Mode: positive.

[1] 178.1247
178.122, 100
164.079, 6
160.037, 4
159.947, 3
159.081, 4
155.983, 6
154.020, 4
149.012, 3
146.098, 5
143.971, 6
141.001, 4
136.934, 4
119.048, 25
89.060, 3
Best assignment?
Losses from the precursor: CH4O to 146.098. Retention time: 1.9 min.

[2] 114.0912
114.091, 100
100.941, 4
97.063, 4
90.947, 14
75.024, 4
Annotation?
Composition C6H12NO+; not identified further. Retention time: 2.1 min.

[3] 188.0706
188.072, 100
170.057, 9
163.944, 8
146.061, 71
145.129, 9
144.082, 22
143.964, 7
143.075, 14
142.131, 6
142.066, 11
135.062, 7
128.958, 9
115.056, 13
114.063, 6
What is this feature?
Losses from the precursor: CH2O2 to 142.066. Small ions: 142.066 C10H8N+. Retention time: 2.1 min.

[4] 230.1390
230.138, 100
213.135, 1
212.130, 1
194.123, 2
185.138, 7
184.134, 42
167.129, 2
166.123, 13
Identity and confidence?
Composition C11H20NO4+; not identified further. A better scan would help confirm this. Retention time: 2.2 min.

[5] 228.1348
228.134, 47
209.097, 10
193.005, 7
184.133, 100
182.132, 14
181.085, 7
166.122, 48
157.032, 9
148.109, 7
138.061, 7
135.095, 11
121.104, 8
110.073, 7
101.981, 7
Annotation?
Ranked ion formulas (unconfirmed): C10H18N3O3+ 0.35. Retention time: 2.2 min.

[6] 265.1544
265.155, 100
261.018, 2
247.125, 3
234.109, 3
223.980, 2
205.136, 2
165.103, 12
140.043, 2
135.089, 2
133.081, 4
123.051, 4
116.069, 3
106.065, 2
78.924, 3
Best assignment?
Best ion formula, uncertain: C14H21N2O3+. Retention time: 2.2 min.

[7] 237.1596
237.160, 63 <C13H21N2O2+ precursor>
226.095, 9
213.922, 5
195.125, 16 <C11H17NO2+•>
193.906, 4
190.095, 7
177.115, 7
173.786, 5
151.096, 12
137.108, 11
133.086, 79
107.076, 4
89.059, 100
88.954, 4
Which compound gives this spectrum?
Best ion formula, uncertain: C13H21N2O2+. Retention time: 2.2 min.

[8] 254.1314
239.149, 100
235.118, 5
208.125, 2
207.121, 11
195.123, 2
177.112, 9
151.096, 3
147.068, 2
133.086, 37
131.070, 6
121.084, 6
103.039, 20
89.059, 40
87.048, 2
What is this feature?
No annotation. Retention time: 2.2 min.

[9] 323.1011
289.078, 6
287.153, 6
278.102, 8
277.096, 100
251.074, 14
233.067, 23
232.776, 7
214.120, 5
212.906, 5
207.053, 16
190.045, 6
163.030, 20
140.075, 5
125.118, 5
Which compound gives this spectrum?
Reads as metal adduct ion. Retention time: 2.3 min.

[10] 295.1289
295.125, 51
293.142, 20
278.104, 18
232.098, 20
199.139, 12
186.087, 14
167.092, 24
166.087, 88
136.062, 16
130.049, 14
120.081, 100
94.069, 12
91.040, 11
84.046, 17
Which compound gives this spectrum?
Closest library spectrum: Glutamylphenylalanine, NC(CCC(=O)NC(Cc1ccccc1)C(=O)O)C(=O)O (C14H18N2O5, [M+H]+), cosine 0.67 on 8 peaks; too weak to name it. Ranked ion formulas (unconfirmed): C14H19N2O5+ 0.86. The first would be C14H18N2O5 as [M+H]+. Under C14H19N2O5+: fragments: 232.098 C13H14NO3+, 166.087 C9H12NO2+, 130.049 C5H8NO3+, 120.081 C8H10N+, 91.040 C3H7O3+. Losses from the precursor: C5H7NO3 to 166.087. Retention time: 2.4 min.

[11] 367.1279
365.180, 4
322.129, 12 <C19H18N2O3+•>
321.121, 100 <C19H17N2O3+ (loss of CH2O2)>
295.101, 6
283.178, 4
279.099, 4
277.096, 14 <C17H13N2O2+ (loss of C3H6O3)>
270.124, 4
259.078, 3
233.070, 9 <C15H9N2O+>
207.056, 13 <C13H7N2O+>
189.043, 6
182.126, 4
163.032, 6
Annotation?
Best ion formula, uncertain: C20H19N2O5+. A better scan would help confirm this. Retention time: 2.4 min.

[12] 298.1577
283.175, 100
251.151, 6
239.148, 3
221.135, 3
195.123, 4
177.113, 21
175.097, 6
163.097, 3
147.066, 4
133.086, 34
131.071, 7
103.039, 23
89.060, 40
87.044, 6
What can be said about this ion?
Small ions: 89.060 C4H9O2+, 87.044 C4H7O2+. Often a marker: 89.060 (polyethylene glycol unit); isomers are possible. Retention time: 2.4 min.

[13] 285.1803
285.182, 7 <C14H25N2O4+ precursor>
283.174, 36
266.167, 3
239.149, 8
196.130, 4
195.125, 8
178.119, 15
177.112, 35
135.088, 8
134.090, 26
133.086, 100
90.063, 19
89.060, 96
87.043, 6 <C4H7O2+>
Best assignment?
Best ion formula, uncertain: C14H25N2O4+. This ion alone may not settle the call. Retention time: 2.4 min.

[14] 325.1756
325.177, 100 <C16H25N2O5+ precursor>
265.127, 4
243.103, 2
225.122, 3 <C11H17N2O3+>
208.120, 2
207.113, 28 <C11H15N2O2+>
189.101, 3 <C11H13N2O+>
186.009, 3
163.091, 5
154.108, 3
148.994, 3
142.069, 2
138.086, 3
116.075, 3
Identity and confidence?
Best ion formula, uncertain: C16H25N2O5+. Retention time: 2.5 min.

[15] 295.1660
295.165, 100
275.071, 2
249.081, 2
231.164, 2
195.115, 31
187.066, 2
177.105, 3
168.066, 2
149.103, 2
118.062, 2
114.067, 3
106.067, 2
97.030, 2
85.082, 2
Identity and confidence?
Best ion formula, uncertain: C15H23N2O4+. A better scan would help confirm this. Retention time: 2.5 min.

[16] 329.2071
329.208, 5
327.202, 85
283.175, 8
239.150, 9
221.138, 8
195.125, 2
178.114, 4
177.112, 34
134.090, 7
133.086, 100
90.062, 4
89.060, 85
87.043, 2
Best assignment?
Small ions: 89.060 C4H9O2+. Often a marker: 89.060 (polyethylene glycol unit); isomers are possible. Retention time: 2.6 min.

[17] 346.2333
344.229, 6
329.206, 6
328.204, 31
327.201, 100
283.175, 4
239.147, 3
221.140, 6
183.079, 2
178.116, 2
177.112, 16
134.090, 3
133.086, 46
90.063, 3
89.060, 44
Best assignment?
Small ions: 89.060 C4H9O2+. Often a marker: 89.060 (polyethylene glycol unit); isomers are possible. Retention time: 2.6 min.

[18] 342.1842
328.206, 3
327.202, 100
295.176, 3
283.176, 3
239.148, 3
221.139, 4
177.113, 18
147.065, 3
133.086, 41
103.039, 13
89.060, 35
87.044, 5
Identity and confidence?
Likely magnesium adduct ion: MgC18H28N3S+. Retention time: 2.6 min.

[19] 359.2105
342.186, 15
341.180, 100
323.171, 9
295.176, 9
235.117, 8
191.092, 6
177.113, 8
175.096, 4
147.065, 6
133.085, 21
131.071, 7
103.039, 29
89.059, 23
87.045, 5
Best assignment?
Likely magnesium adduct ion: MgC17H35O4S+. Retention time: 2.6 min.

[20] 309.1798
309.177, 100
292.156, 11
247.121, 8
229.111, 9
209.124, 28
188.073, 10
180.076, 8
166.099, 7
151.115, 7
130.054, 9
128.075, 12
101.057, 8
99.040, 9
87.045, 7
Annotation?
No confident match or formula. Retention time: 2.6 min.

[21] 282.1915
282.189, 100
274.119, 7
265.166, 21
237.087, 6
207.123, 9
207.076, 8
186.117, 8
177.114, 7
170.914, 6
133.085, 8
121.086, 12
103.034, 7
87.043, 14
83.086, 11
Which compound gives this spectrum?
Best ion formula, uncertain: C12H28NO6+. A better scan would help confirm this. Retention time: 2.6 min.

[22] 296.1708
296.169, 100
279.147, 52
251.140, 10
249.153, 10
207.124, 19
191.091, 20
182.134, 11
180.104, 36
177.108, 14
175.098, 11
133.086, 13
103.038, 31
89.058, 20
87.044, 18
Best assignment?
Best ion formula, uncertain: C12H26NO7+. A better scan would help confirm this. Retention time: 2.6 min.

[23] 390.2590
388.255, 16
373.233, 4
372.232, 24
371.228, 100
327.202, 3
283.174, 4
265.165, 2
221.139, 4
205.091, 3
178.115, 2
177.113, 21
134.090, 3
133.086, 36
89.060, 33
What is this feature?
Small ions: 89.060 C4H9O2+. Often a marker: 89.060 (polyethylene glycol unit); isomers are possible. Retention time: 2.7 min.

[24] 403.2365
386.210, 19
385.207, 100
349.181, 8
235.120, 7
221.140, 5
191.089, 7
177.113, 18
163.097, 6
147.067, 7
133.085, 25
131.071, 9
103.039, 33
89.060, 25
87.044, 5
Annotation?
Likely magnesium adduct ion: MgC14H36N4O6Na+. Retention time: 2.7 min.

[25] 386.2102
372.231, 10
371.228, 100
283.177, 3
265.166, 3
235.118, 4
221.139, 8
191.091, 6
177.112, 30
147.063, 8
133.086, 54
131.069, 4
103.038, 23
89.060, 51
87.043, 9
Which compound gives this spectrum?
Likely magnesium adduct ion: MgC13H34N2O9+. A better scan would help confirm this. Retention time: 2.7 min.

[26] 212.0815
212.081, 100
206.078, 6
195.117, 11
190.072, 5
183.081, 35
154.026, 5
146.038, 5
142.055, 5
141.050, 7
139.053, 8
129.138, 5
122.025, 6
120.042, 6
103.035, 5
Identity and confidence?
Best ion formula, uncertain: C12H10N3O+. A better scan would help confirm this. Retention time: 2.7 min.

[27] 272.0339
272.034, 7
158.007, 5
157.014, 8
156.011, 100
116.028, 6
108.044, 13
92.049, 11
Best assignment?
Tentatively sulfamethizole, Cc1nnc(NS(=O)(=O)c2ccc(N)cc2)s1 (C9H10N4O2S2, [M+H]+). The selected precursor is its M+1 isotope peak. Retention time: 2.8 min.

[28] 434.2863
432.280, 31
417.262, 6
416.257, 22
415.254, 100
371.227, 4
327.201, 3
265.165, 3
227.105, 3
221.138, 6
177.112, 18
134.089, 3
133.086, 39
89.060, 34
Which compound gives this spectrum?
Small ions: 89.060 C4H9O2+. Often a marker: 89.060 (polyethylene glycol unit); isomers are possible. Retention time: 2.8 min.

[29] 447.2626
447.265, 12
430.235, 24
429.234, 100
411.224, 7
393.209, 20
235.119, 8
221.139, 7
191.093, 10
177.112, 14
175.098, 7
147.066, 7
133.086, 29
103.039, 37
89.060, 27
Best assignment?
Small ions: 103.039 C4H7O3+, 89.060 C4H9O2+. Often a marker: 89.060 (polyethylene glycol unit); isomers are possible. Retention time: 2.8 min.

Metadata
Species: Homo sapiens
Acquired on: maXis impact HD
Sample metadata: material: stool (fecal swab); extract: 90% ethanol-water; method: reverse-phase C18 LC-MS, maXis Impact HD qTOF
Study: American Gut Phase 1 - Metabolomics
